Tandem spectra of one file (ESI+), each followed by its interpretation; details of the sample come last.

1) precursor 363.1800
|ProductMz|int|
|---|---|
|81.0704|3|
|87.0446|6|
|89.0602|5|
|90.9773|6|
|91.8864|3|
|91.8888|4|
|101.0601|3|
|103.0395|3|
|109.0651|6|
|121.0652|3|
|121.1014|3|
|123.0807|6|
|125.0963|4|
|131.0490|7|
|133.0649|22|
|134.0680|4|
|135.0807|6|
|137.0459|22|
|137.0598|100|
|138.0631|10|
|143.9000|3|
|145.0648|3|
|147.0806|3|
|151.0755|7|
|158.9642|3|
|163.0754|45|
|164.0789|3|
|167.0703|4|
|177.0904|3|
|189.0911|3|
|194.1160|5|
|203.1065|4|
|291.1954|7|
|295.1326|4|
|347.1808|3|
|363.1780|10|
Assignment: [M+H]+ of C20H26O6; best candidate, uncertain: Secoisolariciresinol, COc1cc(CC(CO)C(CO)Cc2ccc(O)c(OC)c2)ccc1O. Eluted at 2.9 min.
Possible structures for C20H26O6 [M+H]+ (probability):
- Secoisolariciresinol, COc1cc(CC(CO)C(CO)Cc2ccc(O)c(OC)c2)ccc1O (0.60)
- Tetrahydrodehydrodiconiferyl alcohol, COc1cc(CC(CO)c2cc(CCCO)cc(OC)c2O)ccc1O (0.03)
- something else (0.37)
Peak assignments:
- 87.0446 = C4H7O2+
- 89.0602 = C4H9O2+
- 109.0651 = C7H9O+
- 123.0807 = C8H11O+
- 125.0963 = C8H13O+
- 131.0490 = C9H7O+
- 133.0649 = C9H9O+
- 135.0807 = C9H11O+
- 137.0598 = C8H9O2+
- 151.0755 = C9H11O2+
- 163.0754 = C10H11O2+
- 167.0703 = C9H11O3+
- 203.1065 = C13H15O2+
- 291.1954 = C18H27O3+ loss of C2O3
- 363.1780 = C20H27O6+ (precursor)

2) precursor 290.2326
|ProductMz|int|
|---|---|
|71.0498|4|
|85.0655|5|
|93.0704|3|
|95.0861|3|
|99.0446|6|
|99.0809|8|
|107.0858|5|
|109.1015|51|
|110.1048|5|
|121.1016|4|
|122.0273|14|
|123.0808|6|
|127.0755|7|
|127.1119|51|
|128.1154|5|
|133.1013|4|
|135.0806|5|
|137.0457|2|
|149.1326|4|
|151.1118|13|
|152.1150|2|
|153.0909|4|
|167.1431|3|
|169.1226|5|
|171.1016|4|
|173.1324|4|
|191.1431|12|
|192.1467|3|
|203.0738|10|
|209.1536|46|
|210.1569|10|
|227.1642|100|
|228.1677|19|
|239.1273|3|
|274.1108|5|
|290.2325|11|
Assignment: Likely formula C15H28O4 ([M+NH4]+, ion C15H32NO4+). Eluted at 2.8 min.
Peak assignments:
- 85.0655 = C5H9O+
- 99.0446 = C5H7O2+
- 99.0809 = C6H11O+
- 107.0858 = C8H11+
- 109.1015 = C8H13+
- 123.0808 = C8H11O+
- 127.0755 = C7H11O2+
- 127.1119 = C8H15O+
- 133.1013 = C10H13+
- 135.0806 = C9H11O+
- 149.1326 = C11H17+
- 151.1118 = C10H15O+
- 153.0909 = C9H13O2+
- 173.1324 = C13H17+
- 191.1431 = C13H19O+ loss of C2H13NO3
- 209.1536 = C13H21O2+ loss of C2H11NO2
- 227.1642 = C13H23O3+ loss of C2H9NO
- 290.2325 = C15H32NO4+ (precursor)

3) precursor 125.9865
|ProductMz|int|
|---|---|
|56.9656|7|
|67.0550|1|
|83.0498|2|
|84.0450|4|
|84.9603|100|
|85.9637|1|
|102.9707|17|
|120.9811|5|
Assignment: Likely calcium adduct ion: CaC3H4NO2+. Eluted at 2.9 min.

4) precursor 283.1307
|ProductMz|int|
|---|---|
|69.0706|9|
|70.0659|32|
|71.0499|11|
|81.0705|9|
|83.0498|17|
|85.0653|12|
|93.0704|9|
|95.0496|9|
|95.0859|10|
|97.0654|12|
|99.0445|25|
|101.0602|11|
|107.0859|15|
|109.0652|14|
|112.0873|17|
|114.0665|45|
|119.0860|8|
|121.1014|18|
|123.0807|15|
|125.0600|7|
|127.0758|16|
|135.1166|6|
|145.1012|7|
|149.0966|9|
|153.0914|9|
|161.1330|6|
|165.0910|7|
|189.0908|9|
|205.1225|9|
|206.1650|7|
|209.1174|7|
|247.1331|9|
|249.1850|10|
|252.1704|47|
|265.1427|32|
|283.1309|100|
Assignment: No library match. No formula scored well. Low-mass fragments fit 161.1330 C12H17+, 153.0914 C9H13O2+, 149.0966 C10H13O+, 145.1012 C11H13+, 127.0758 C7H11O2+, 125.0600 C7H9O2+, 123.0807 C8H11O+, 121.1014 C9H13+, 119.0860 C9H11+, 114.0665 C4H8N3O+, 112.0873 C5H10N3+, 109.0652 C7H9O+, 107.0859 C8H11+, 101.0602 C5H9O2+, 99.0445 C5H7O2+, 97.0654 C6H9O+, 95.0859 C7H11+, 95.0496 C6H7O+, 93.0704 C7H9+, 85.0653 C5H9O+, 83.0498 C5H7O+, 81.0705 C6H9+. Eluted at 2.8 min.

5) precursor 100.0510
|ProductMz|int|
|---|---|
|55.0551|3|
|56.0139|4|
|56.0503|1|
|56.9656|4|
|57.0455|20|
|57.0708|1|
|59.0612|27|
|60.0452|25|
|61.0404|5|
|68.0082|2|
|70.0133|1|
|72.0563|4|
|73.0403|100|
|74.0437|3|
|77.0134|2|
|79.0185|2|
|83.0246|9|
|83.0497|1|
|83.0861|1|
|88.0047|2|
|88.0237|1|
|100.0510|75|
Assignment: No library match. No formula scored well. Precursor loses HCN to 73.0403, HNCO to 57.0455. Low-mass fragments fit 83.0246 C3H3N2O+, 73.0403 C2H5N2O+. Eluted at 2.9 min.

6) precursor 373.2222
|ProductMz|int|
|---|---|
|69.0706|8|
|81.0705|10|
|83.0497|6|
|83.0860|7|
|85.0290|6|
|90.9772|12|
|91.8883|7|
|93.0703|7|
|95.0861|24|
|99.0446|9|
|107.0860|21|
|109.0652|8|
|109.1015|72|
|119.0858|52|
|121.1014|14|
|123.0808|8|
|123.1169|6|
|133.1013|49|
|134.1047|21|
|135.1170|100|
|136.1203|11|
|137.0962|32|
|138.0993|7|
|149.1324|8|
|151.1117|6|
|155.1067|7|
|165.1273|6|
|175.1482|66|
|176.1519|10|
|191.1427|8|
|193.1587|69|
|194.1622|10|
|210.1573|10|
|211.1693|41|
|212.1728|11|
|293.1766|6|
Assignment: Likely formula C19H32O7 ([M+H]+, ion C19H33O7+). Eluted at 2.9 min.
Possible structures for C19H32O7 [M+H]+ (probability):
- CC1=CC(=O)CC(C)(C)C1CCC(C)OC1OC(CO)C(O)C(O)C1O (0.12)
- something else (0.88)
Peak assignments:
- 69.0706 = C5H9+
- 81.0705 = C6H9+
- 83.0497 = C5H7O+
- 83.0860 = C6H11+
- 85.0290 = C4H5O2+
- 93.0703 = C7H9+
- 95.0861 = C7H11+
- 99.0446 = C5H7O2+
- 107.0860 = C8H11+
- 109.0652 = C7H9O+
- 109.1015 = C8H13+
- 119.0858 = C9H11+
- 121.1014 = C9H13+
- 123.0808 = C8H11O+
- 123.1169 = C9H15+
- 133.1013 = C10H13+
- 135.1170 = C10H15+
- 137.0962 = C9H13O+
- 149.1324 = C11H17+
- 151.1117 = C10H15O+
- 155.1067 = C9H15O2+
- 165.1273 = C11H17O+
- 175.1482 = C13H19+
- 191.1427 = C13H19O+
- 193.1587 = C13H21O+
- 211.1693 = C13H23O2+
- 293.1766 = C17H25O4+ loss of C2H8O3

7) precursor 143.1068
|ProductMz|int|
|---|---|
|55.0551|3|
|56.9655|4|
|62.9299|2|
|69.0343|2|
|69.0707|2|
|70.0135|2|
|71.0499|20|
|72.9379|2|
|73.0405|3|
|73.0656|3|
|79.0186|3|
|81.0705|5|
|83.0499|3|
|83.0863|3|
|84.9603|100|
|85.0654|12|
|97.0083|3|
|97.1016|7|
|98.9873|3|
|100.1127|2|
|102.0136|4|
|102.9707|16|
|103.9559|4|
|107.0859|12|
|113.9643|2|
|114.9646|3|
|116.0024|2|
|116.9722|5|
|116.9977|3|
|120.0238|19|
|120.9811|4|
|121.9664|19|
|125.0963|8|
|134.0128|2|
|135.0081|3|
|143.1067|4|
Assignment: Tentative composition C8H15O2+. Some main peaks are unassigned, so the spectrum may be mixed. Eluted at 2.8 min.

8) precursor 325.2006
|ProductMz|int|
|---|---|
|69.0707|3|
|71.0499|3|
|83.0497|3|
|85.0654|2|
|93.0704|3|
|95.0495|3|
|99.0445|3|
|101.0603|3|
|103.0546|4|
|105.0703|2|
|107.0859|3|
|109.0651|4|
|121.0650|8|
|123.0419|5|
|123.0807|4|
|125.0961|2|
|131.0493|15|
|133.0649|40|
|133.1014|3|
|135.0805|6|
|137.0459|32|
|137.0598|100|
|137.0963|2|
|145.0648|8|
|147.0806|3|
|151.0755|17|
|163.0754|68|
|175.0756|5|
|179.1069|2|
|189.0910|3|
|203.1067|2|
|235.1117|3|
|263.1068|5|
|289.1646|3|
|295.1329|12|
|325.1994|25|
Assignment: Tentative composition C18H29O5+. This scan alone may not settle the call. Eluted at 2.9 min.
Peak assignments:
- 103.0546 = C8H7+
- 121.0650 = C8H9O+
- 131.0493 = C9H7O+
- 133.0649 = C9H9O+
- 135.0805 = C9H11O+
- 137.0459 = C4H9O5+
- 137.0598 = C8H9O2+
- 145.0648 = C10H9O+
- 151.0755 = C9H11O2+
- 163.0754 = C10H11O2+
- 175.0756 = C11H11O2+
- 325.1994 = C18H29O5+ (precursor)

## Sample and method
Species named by the depositors: Homo sapiens
Acquired on: Q Exactive
Study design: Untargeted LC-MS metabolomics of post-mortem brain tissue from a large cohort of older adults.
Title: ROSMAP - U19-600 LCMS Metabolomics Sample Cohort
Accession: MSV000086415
